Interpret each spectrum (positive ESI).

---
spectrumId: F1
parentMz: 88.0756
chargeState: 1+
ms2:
  - [55.905, 15]
  - [70.065, 363, "C4H8N+"]
  - [71.013, 228]
  - [81.025, 15]
  - [88.076, 1000, "C4H10NO+ (precursor)"]
Assignment: Likely formula C4H9NO ([M+H]+, ion C4H10NO+). Confidence 0.77. tR 20.4 min. CE 53.
Chance of each structure for C4H9NO [M+H]+: 2-(1-Aziridinyl)ethanol, OCCN1CC1: 26%; 1-aminocyclobutan-1-ol, NC1(O)CCC1: 6%; 2-aminobut-3-en-2-ol, C=CC(C)(N)O: 4%; none of these: 64%

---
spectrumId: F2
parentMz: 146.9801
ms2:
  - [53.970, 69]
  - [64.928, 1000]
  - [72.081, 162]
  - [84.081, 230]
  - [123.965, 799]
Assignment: Reads as inorganic or metal-containing ion. Confidence 0.65. tR 20.4 min. CE 53.

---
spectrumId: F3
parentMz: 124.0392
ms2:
  - [53.029, 111]
  - [80.050, 362, "C5H6N+"]
  - [96.045, 410, "C5H6NO+"]
  - [116.930, 145]
  - [124.040, 1000, "C6H6NO2+ (precursor)"]
Assignment: [M+H]+ of C6H5NO2; a weak lead is nicotinic acid, O=C(O)c1cccnc1 or something close to it. Confidence 0.64. The spectrum may be mixed. tR 20.4 min. CE 53.
Chance of each structure for C6H5NO2 [M+H]+: nicotinic acid, O=C(O)c1cccnc1: 48%; Isonicotinic acid, O=C(O)c1ccncc1: 20%; none of these: 32%

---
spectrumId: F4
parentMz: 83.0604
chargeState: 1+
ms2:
  - [53.337, 246]
  - [56.050, 1000, "C3H6N+"]
  - [60.086, 201]
  - [64.817, 235]
  - [66.099, 243]
Assignment: Likely formula C4H6N2 ([M+H]+, ion C4H7N2+). Confidence 0.77. tR 20.5 min. CE 53.
Chance of each structure for C4H6N2 [M+H]+: Fomepizole, Cc1cn[nH]c1: 41%; 1-Methylimidazole, Cn1ccnc1: 14%; 4-methylimidazole, Cc1cnc[nH]1: 7%; none of these: 38%

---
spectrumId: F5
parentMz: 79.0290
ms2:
  - [52.019, 1000, "C3H2N+"]
  - [58.217, 169]
Assignment: Ion formula probably C4H3N2+. This scan alone may not settle the call. Confidence 0.88. tR 20.5 min. CE 53.
Chance of each structure for C4H2N2 [M+H]+: fumaronitrile, N#CC=CC#N: 10%; none of these: 90%

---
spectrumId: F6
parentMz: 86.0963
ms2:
  - [53.934, 72]
  - [56.050, 98, "C3H6N+"]
  - [57.058, 85]
  - [58.066, 179, "C3H8N+"]
  - [71.073, 283]
  - [86.097, 1000, "C5H12N+ (precursor)"]
Assignment: Likely formula C5H11N ([M+H]+, ion C5H12N+). Confidence 0.71. The spectrum may be mixed. tR 20.4 min. CE 53.
Chance of each structure for C5H11N [M+H]+: pent-1-en-2-amine, C=C(N)CCC: 8%; 1,2-dimethylcyclopropan-1-amine, CC1CC1(C)N: 4%; none of these: 88%

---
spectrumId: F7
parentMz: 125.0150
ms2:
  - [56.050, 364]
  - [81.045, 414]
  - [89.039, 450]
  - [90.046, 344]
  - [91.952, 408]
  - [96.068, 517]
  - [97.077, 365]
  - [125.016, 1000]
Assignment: The ion is C7H6Cl+. May be an in-source fragment. tR 20.5 min. CE 53.

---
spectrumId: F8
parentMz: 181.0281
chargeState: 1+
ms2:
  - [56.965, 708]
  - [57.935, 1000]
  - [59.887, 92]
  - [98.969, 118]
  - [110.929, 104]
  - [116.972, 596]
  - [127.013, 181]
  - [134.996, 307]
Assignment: Reads as inorganic or metal-containing ion. Confidence 0.80. tR 20.5 min. CE 53.

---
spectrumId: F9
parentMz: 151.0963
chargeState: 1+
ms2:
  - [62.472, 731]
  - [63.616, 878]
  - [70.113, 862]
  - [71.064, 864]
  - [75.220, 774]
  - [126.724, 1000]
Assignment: Ion formula probably C6H15O4+. This scan alone may not settle the call. Much of the strong signal is not assigned to this ion. tR 20.4 min. CE 53.

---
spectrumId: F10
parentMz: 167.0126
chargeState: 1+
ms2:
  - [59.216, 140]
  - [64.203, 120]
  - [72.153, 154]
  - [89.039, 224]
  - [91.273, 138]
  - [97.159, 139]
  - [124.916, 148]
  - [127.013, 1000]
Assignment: Probably not a sample metabolite as such: calcium adduct ion, CaC5H7N2O2+. This scan alone may not settle the call. Confidence 0.74. tR 20.4 min. CE 53.

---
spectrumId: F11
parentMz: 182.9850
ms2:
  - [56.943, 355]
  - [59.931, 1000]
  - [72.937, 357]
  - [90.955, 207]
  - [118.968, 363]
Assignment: Reads as inorganic or metal-containing ion. Confidence 0.80. tR 20.4 min. CE 53.

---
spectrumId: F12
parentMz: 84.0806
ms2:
  - [56.050, 552, "C3H6N+"]
  - [56.712, 89]
  - [66.723, 100]
  - [84.081, 1000, "C5H10N+ (precursor)"]
Assignment: Likely formula C5H9N ([M+H]+, ion C5H10N+). This scan alone may not settle the call. Confidence 0.71. The spectrum may be mixed. tR 20.5 min. CE 53.
Chance of each structure for C5H9N [M+H]+: Pentanenitrile, CCCCC#N: 29%; 2-Methylbutyronitrile, CCC(C)C#N: 6%; none of these: 65%

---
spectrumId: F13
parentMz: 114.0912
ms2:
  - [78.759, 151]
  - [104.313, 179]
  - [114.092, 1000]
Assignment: The ion is C6H12NO+. This scan alone may not settle the call. The spectrum may be mixed. tR 20.5 min. CE 53.

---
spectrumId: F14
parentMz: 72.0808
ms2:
  - [52.275, 22]
  - [55.055, 264, "C4H7+"]
  - [56.050, 71, "C3H6N+"]
  - [57.058, 134]
  - [62.481, 26]
  - [62.638, 24]
  - [68.142, 25]
  - [70.066, 75]
  - [72.081, 1000, "C4H10N+ (precursor)"]
Assignment: The ion is C4H10N+. Confidence 1.00. tR 20.4 min. CE 53.

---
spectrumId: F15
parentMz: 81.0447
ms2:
  - [53.998, 94]
  - [54.034, 1000, "C3H4N+"]
  - [63.939, 50]
  - [81.045, 417, "C4H5N2+ (precursor)"]
Assignment: Likely formula C4H4N2 ([M+H]+, ion C4H5N2+). Confidence 0.90. tR 20.4 min. CE 53.
Chance of each structure for C4H4N2 [M+H]+: Pyrimidine, c1cncnc1: 37%; Pyrazine, c1cnccn1: 24%; Pyridazine, c1ccnnc1: 8%; none of these: 31%

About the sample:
Organism or sample type: Rattus norvegicus
Instrument: Thermo Q Exactive Orbitrap
Sample: treatment: vehicle (saline); material: serum; health: chronic social isolation (depression model); time: 3 weeks treatment; chromatography: HILIC; SeQuant ZIC-HILIC (150 x 2.1mm,5um); group: Chronic social isolation
Study: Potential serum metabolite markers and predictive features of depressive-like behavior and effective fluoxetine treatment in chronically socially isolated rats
